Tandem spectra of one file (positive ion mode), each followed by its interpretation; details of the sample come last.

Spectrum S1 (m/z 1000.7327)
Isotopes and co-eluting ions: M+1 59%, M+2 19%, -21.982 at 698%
MAJOR	426.2398; 597.4952 [C34H71NaO4P+]; 1000.7209
MODERATE	306.2749 [C18H37NNaO+]; 306.2910; 307.2751; 307.2870; 308.2852; 328.2612; 575.5179; 576.5074; 577.5143; 598.4847; 695.4447; 695.4706; 696.4688 [C40H68NNaO5P+]
MINOR	307.2516; 403.0594; 427.2450; 433.2166; 575.4841; 578.4698; 578.5011; 578.5285; 599.4788; 613.3085; 695.3414; 697.4734
Result: Tentatively CCCCCC=CCC=CCCCCCCCCCC(=O)OCC(COP(=O)(O)OCCNC(=O)CCCCCCCC=CCC=CCCCCC)OC(=O)CCCCCCCCCCCCC or a related isomer (C57H104NO9P, [M+Na]+). Likely class: Glycerophospholipids. This ion alone may not settle the call. Estimated probability 0.52. It comes off at 5.9 min. Collision energy 20.

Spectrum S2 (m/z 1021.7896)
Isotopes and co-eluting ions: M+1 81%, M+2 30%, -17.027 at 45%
MAJOR	306.2780 [C20H36NO+]; 308.2948 [C20H38NO+]; 599.4988; 601.5153
MODERATE	306.2889; 309.2975; 600.5020; 602.5217
MINOR	265.2561; 307.2363; 307.2758; 307.2887; 309.3123; 600.5298; 601.2516; 603.5391; 1004.7629 [C59H107NO9P+ (NH3 lost)]; 1005.7658
Result: Likely formula C59H106NO9P ([M+NH4]+, ion C59H110N2O9P+). Likely class: Glycerophospholipids. Estimated probability 0.72. It comes off at 6.0 min. Collision energy 20.
Candidates for C59H106NO9P [M+NH4]+, with the chance of each: CCCCCC=CCC=CCCCCCCCC(=O)NCCOP(=O)(O)OCC(COC(=O)CCCCCCCC=CCCCCCCCC)OC(=O)CCCCCCCC=CCC=CCCCCC: 0.18; other: 0.82

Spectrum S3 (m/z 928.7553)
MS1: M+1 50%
MAJOR	599.5037 [C39H67O4+]; 600.5007 [C38H66NO4+]; 613.4841 [C39H65O5+]; 893.7059
MODERATE	149.0930; 259.2059 [C18H27O+]; 277.2210; 337.2744 [C21H37O3+]; 595.4734 [C39H63O4+]; 600.5247 [C35H70NO6+]; 614.4833 [C38H64NO5+]; 615.5024 [C39H67O5+]; 631.4661; 631.5061
MINOR	109.1061; 121.0971; 135.1172 [C10H15+]; 277.2064; 338.2786; 421.3013; 531.4047 [C33H55O5+]; 598.5130; 601.5168 [C39H69O4+]; 615.4608 [C38H63O6+]; 632.5140 [C35H70NO8+]; 793.6245; 875.7083 [C57H95O6+ (2 H2O + NH3 lost)]; 876.7255 [C53H98NO8+ (C4H4 lost)]
Result: Tentative composition C57H102NO8+. Estimated probability 0.58. It comes off at 6.0 min. Collision energy 20.

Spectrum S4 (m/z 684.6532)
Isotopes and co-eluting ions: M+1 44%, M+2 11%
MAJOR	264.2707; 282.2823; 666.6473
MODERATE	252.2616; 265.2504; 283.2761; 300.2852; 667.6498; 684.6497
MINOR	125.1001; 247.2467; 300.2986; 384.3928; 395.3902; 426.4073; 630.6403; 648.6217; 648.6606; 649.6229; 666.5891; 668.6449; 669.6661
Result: Ion formula C42H86NO5+; adduct and structure open. This scan alone may not settle the call. It comes off at 6.1 min. Collision energy 20.

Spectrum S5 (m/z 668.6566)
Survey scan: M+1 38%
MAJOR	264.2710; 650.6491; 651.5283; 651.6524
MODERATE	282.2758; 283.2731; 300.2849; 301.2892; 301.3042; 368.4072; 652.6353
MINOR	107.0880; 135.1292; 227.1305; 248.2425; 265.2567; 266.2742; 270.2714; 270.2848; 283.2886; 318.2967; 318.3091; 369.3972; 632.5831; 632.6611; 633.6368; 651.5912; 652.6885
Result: Ion formula C42H86NO4+; adduct and structure open. This scan alone may not settle the call. It comes off at 6.3 min. Collision energy 20.

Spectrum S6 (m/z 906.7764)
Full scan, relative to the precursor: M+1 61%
MAJOR	575.5052 [C37H67O4+]; 576.5071; 591.5015 [C37H67O5+]; 615.4980
MODERATE	261.2216 [C18H29O+]; 279.2320 [C18H31O2+]; 313.2771; 337.2744 [C21H37O3+]; 353.2627; 591.4811 [C33H67O8+]; 592.5085; 616.4966; 616.5210; 633.5045 [C39H69O6+]; 871.7404 [C55H99O7+ (H2O + NH3 lost)]; 872.7409 [C54H98NO7+ (CH6O lost)]
MINOR	163.1439; 243.2030; 243.2236; 280.2352; 313.2624; 354.2638; 577.5099; 609.5034; 634.5027 [C38H68NO6+]; 853.7248 [C55H97O6+ (2 H2O + NH3 lost)]; 854.7229 [C54H96NO6+ (CH8O2 lost)]; 873.7432
Result: Likely formula C55H100O8 ([M+NH4]+, ion C55H104NO8+). Likely class: Glycerolipids. Estimated probability 0.96. It comes off at 6.4 min. Collision energy 20.

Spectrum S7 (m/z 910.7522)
MAJOR	595.4717 [C39H63O4+]; 875.7231; 876.7193; 877.7219
MODERATE	109.1032; 259.2093; 261.2105; 337.2351 [C20H33O4+]; 577.5086; 597.4850 [C39H65O4+]; 598.4977; 599.5109; 655.4998; 656.5053; 878.7236
MINOR	148.1256; 149.1365; 243.2048; 315.2295 [C21H31O2+]; 317.2411; 337.2805; 576.5143 [C40H66NO+]; 596.4808; 599.4817; 600.4902; 616.4940 [C38H66NO5+]; 617.5083; 631.4815
Result: Tentative composition C57H100NO7+. Likely class: Glycerolipids. Estimated probability 0.79. It comes off at 6.4 min. Collision energy 20.

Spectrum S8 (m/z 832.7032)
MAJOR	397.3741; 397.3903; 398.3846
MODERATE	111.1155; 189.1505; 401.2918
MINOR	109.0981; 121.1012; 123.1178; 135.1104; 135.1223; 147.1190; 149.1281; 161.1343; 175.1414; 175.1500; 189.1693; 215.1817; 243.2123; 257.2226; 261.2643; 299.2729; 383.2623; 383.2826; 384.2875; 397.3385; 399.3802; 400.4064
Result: Ion formula C51H94NO7+; adduct and structure open. This scan alone may not settle the call. It comes off at 6.4 min. Collision energy 20.

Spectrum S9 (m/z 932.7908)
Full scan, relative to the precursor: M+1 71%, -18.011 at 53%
MAJOR	601.5211 [C39H69O4+]; 602.5221; 615.5020 [C39H67O5+]; 617.5186 [C39H69O5+]
MODERATE	279.2265; 337.2724 [C21H37O3+]; 339.2866 [C21H39O3+]; 353.2732; 603.5376 [C39H71O4+]; 615.4750; 616.5084; 618.4998; 618.5327 [C35H72NO7+]; 633.5157; 635.5264 [C39H71O6+]; 881.7348; 897.7531 [C57H101O7+ (H2O + NH3 lost)]; 898.7457 [C56H100NO7+ (CH6O lost)]
MINOR	243.1952 [C14H27O3+]; 243.2112 [C18H27+]; 585.0154; 600.5159 [C35H70NO6+]; 619.5265 [C39H71O5+]; 634.5027 [C38H68NO6+]; 879.7499; 897.7851; 898.8077; 915.7761
Result: Tentative composition C57H106NO8+. Likely class: Glycerolipids. Estimated probability 0.74. It comes off at 6.4 min. Collision energy 20.

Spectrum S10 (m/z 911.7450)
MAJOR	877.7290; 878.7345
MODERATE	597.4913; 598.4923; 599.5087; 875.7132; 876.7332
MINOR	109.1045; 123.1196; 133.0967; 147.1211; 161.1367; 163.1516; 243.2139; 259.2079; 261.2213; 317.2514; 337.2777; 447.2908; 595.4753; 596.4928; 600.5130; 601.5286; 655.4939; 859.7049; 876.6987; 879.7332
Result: Tentative composition C57H100NO7+. The selected precursor is its M+1 isotope peak. It comes off at 6.4 min. Collision energy 20.

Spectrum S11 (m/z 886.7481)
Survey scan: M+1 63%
MAJOR	571.4725 [C37H63O4+]; 573.4882 [C37H65O4+]; 597.4692 [C35H65O7+]; 597.4968; 851.7108 [C55H95O6+ (H2O + NH3 lost)]; 852.7094 [C54H94NO6+ (CH6O lost)]
MODERATE	147.1163 [C11H15+]; 259.2043 [C18H27O+]; 261.2237; 315.2196; 337.2507 [C24H33O+]; 572.4628; 575.4980; 595.4653; 598.4855 [C38H64NO4+]; 849.6783; 852.7368; 853.7237
MINOR	119.0868 [C9H11+]; 121.1007 [C9H13+]; 123.1216; 133.1037; 135.1171 [C10H15+]; 219.1704; 311.2704; 317.2401; 572.4904 [C33H66NO6+]; 574.4779
Result: Tentative composition C55H100NO7+. Likely class: Glycerolipids. Estimated probability 0.79. It comes off at 6.6 min. Collision energy 20.

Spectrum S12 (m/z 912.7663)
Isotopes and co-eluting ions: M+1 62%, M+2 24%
MAJOR	597.4913 [C39H65O4+]; 877.7318 [C57H97O6+ (H2O + NH3 lost)]; 878.7328
MODERATE	598.4877 [C38H64NO4+]; 599.5026 [C39H67O4+]; 879.7372
MINOR	121.1024; 161.1307; 243.2100 [C18H27+]; 261.2213 [C18H29O+]; 317.2469; 337.2719 [C21H37O3+]; 523.4493; 600.4964 [C38H66NO4+]
Result: Tentative composition C57H102NO7+. It comes off at 6.7 min. Collision energy 20.

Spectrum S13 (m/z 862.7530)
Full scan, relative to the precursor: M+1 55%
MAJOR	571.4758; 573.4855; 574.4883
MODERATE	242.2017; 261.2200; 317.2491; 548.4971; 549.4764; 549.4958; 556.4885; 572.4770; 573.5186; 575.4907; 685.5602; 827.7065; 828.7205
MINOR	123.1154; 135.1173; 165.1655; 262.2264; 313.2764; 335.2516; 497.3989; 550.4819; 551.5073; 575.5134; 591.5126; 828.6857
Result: Fragments with one fitting formula: 135.1173 C10H15+. No formula scored well. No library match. It comes off at 6.8 min. Collision energy 20.

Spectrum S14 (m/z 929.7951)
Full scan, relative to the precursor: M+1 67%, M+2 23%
MAJOR	616.4769; 929.7915 [C57H105N2O7+ (precursor)]
MODERATE	573.5095 [C34H69O6+]; 699.6174 [C42H83O7+]
MINOR	159.1041; 166.1745; 202.1171; 217.1903 [C11H25N2O2+]; 259.2038; 335.2634; 351.9840; 356.8365; 403.2601; 425.3463; 428.3496; 434.3362; 466.4659 [C30H60NO2+]; 576.4992 [C36H66NO4+]; 597.4910 [C39H65O4+]; 601.5197; 612.5284; 614.4099; 614.4913; 617.5190 [C39H69O5+]; 631.4577 [C38H63O7+]; 796.6589; 879.7513; 880.7456 [C56H98NO6+ (CH7NO lost)]
Result: Tentative composition C57H105N2O7+. This ion alone may not settle the call. Estimated probability 0.64. It comes off at 6.9 min. Collision energy 20.

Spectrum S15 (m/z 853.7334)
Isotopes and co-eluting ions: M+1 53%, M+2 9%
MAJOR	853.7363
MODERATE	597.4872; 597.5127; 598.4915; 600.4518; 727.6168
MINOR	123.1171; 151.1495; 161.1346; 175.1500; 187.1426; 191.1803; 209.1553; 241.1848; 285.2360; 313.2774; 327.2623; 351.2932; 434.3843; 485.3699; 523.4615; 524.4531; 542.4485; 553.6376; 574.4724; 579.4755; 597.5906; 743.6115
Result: Tentative composition C55H97O6+. This scan alone may not settle the call. It comes off at 6.9 min. Collision energy 20.

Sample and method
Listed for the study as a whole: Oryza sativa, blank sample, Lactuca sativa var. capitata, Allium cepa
Mass spectrometer: Waters Xevo G2 Q-Tof
Sample metadata: organism: Hordeum vulgare; cultivar: Rokujo oomugi; tissue: seed
Study: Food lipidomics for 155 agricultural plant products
